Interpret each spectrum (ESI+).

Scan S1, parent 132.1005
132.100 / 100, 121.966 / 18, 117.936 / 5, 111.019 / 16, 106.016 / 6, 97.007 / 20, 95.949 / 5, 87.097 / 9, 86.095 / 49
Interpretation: Ion formula C6H14NO2+; adduct and structure open. A better scan would help confirm this. RT = 9.7 min

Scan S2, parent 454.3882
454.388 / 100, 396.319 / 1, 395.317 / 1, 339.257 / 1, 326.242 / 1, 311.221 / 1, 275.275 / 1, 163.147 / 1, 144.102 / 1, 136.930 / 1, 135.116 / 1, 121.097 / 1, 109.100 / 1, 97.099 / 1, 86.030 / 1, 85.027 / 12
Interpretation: Ion formula C27H52NO4+; adduct and structure open. A better scan would help confirm this. RT = 9.7 min.
Fragment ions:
454.388 precursor
163.147 C12H19+
135.116 C10H15+
109.100 C8H13+
85.027 C4H5O2+

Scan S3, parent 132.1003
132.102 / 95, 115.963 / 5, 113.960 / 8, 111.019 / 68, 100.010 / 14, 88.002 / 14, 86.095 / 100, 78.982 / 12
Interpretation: Losses from the precursor: CH2O2 to 86.095. By mass alone: 86.095 C5H12N+. Commonly read as 86.095 (leucine or isoleucine immonium), though other structures fit. RT = 9.7 min

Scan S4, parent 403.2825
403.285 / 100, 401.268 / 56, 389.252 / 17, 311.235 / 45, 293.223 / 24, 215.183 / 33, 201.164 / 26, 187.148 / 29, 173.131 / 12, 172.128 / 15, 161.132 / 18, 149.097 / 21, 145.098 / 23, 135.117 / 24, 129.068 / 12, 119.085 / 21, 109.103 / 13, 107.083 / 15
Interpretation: By mass alone: 173.131 C13H17+, 161.132 C12H17+, 129.068 C10H9+, 119.085 C9H11+. RT = 9.7 min

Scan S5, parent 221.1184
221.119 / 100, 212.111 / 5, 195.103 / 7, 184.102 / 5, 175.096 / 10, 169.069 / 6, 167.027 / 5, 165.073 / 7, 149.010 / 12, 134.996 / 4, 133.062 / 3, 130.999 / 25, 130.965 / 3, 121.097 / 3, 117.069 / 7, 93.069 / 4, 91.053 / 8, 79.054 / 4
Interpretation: By mass alone: 79.054 C6H7+. RT = 9.7 min

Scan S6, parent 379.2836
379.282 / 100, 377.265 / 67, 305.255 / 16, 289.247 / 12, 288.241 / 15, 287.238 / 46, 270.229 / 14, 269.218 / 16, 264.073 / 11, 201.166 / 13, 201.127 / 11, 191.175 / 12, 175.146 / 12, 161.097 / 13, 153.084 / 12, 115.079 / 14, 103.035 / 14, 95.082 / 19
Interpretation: Ion formula probably C23H39O4+. Much of the strong signal is not assigned to this ion. RT = 9.7 min

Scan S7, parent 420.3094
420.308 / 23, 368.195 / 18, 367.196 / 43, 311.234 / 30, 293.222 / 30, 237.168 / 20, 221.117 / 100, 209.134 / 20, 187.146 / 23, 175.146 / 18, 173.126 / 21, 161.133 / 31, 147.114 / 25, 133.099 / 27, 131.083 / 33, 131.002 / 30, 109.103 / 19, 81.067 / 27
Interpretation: Ion formula probably C25H42NO4+. RT = 9.7 min

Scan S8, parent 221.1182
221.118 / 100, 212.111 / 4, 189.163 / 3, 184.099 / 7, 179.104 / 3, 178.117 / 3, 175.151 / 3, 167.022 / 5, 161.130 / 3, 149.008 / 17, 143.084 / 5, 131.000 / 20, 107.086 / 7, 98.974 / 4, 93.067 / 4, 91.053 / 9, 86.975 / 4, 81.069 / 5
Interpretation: By mass alone: 91.053 C7H7+. Commonly read as 91.053 (benzyl or tropylium), though other structures fit. RT = 9.7 min

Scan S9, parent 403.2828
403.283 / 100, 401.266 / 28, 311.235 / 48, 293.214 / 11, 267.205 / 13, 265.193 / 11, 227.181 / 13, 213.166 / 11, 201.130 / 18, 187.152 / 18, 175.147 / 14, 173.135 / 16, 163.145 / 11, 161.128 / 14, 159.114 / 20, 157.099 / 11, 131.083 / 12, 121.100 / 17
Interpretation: Ion formula C25H39O4+; adduct and structure open. RT = 9.7 min

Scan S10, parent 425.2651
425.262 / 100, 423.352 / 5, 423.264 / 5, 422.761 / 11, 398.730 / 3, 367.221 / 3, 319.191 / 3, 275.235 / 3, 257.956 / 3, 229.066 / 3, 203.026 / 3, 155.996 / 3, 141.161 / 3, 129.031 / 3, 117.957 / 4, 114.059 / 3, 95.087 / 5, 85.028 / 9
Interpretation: Ion formula probably C25H38NaO4+. This ion alone may not settle the call. RT = 9.8 min

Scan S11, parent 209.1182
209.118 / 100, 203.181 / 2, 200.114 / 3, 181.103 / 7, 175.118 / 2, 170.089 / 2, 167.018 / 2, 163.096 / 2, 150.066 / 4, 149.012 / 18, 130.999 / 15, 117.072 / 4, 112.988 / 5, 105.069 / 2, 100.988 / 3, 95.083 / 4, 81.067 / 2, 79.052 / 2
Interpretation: By mass alone: 105.069 C8H9+. RT = 9.8 min

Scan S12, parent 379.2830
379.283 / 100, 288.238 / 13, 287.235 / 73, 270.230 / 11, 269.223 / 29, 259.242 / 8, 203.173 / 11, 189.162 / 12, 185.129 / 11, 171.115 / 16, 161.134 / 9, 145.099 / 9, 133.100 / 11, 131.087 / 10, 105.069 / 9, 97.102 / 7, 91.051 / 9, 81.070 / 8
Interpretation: Tentatively the lipid MG 20:4 (C23H38O4, [M+H]+). RT = 9.8 min.
Fragment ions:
379.283 precursor
287.235 C20H31O+ (loss of C3H8O3)
270.230 C20H30+•
269.223 C20H29+
189.162 C14H21+
171.115 C13H15+
145.099 C11H13+
133.100 C10H13+
105.069 C8H9+
81.070 C6H9+

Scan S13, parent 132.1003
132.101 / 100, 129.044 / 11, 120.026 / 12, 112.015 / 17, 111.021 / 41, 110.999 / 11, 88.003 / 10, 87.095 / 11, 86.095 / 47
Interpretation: C6H14NO2+; most likely C6H13NO2 as [M+H]+. No structure assigned. RT = 9.8 min

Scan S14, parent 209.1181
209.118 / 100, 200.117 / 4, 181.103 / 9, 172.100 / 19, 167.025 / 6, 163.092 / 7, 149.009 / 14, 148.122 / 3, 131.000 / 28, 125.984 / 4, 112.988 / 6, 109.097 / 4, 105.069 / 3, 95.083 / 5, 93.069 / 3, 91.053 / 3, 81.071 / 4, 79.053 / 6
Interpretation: By mass alone: 105.069 C8H9+. RT = 9.8 min

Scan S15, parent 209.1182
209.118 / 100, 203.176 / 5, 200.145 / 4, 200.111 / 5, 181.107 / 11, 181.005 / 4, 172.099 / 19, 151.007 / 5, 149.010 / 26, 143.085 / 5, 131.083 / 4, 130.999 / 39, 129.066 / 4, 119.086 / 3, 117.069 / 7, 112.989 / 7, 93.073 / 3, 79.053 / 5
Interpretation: By mass alone: 143.085 C11H11+, 117.069 C9H9+. RT = 9.8 min

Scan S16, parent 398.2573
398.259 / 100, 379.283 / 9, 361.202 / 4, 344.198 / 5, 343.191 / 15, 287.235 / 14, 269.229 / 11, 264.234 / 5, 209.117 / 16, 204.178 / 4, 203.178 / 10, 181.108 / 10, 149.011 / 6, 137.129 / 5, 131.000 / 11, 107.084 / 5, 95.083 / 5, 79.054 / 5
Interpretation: By mass alone: 107.084 C8H11+, 79.054 C6H7+. RT = 9.8 min

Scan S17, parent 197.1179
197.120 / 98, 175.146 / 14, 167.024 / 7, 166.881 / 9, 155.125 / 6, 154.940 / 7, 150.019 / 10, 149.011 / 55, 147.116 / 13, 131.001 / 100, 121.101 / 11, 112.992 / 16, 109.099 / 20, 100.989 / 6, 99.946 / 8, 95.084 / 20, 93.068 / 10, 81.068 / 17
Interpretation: By mass alone: 147.116 C11H15+, 121.101 C9H13+. RT = 9.9 min

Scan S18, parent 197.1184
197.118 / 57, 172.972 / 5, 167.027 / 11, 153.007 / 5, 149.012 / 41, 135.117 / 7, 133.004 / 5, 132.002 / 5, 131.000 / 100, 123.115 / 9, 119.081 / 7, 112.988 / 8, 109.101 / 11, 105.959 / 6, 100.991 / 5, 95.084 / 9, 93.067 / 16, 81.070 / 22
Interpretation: By mass alone: 109.101 C8H13+, 81.070 C6H9+. RT = 9.9 min

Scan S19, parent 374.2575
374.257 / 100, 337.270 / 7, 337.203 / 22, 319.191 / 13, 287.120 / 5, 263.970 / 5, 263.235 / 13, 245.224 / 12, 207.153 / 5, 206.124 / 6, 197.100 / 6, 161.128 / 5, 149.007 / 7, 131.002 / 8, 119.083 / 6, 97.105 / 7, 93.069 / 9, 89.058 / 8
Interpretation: By mass alone: 93.069 C7H9+, 89.058 C4H9O2+. Commonly read as 89.058 (polyethylene glycol unit), though other structures fit. RT = 9.9 min

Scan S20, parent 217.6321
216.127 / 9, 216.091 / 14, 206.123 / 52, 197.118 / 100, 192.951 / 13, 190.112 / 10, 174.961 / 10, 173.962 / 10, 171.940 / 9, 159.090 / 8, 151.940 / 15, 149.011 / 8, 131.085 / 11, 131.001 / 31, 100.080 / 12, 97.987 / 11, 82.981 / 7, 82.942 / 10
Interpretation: Unassigned. RT = 9.9 min

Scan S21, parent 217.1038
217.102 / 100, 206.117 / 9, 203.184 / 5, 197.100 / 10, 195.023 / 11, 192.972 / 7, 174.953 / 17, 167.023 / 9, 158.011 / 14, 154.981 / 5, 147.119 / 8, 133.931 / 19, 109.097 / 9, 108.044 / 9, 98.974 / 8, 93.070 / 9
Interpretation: By mass alone: 93.070 C7H9+. RT = 9.9 min

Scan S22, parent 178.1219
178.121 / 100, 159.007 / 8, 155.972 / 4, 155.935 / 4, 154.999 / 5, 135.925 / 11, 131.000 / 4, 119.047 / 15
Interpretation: Ion formula probably C11H16NO+. RT = 10.0 min

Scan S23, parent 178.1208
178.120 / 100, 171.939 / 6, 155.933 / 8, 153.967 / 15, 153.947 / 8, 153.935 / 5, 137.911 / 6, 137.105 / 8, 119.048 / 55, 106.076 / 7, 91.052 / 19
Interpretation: Ion formula probably C11H16NO+. A better scan would help confirm this. RT = 10.0 min

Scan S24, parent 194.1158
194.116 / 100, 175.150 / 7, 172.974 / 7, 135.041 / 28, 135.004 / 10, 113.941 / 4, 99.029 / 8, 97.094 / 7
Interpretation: Ion formula probably C11H16NO2+. A better scan would help confirm this. RT = 10.0 min

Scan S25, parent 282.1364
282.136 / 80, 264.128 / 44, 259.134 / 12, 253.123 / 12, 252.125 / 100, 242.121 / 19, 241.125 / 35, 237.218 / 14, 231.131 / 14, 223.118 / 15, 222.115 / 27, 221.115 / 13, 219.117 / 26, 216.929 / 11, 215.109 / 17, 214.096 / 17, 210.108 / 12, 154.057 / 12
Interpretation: Losses from the precursor: CH2O to 252.125, C2H4O2 to 222.115. RT = 10.2 min

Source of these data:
Source: Mus musculus
MS platform: Bruker impact HD (Q-TOF)
Preparation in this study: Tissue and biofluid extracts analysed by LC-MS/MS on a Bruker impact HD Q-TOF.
Sample: time: embryonic day 17.5
Data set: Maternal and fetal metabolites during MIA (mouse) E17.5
Keywords: Microbiome, pregnancy, fetomaternal
